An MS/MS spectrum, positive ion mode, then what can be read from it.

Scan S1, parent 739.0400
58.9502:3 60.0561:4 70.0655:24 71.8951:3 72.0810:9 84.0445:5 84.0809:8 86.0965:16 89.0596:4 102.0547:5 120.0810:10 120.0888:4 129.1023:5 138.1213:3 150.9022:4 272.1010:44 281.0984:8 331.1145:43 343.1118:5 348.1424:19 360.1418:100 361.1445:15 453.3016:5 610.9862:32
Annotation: By mass alone: 120.0810 C8H10N+, 86.0965 C5H12N+, 84.0809 C5H10N+, 72.0810 C4H10N+, 70.0655 C4H8N+. Retention time: 2.7 min.

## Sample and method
Source given for the study: environmental samples
Instrument: Q Exactive
Preparation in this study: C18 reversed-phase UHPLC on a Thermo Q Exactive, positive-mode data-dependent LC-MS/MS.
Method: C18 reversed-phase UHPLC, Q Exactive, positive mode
Study: EMP 500 Metabolomics
Tags: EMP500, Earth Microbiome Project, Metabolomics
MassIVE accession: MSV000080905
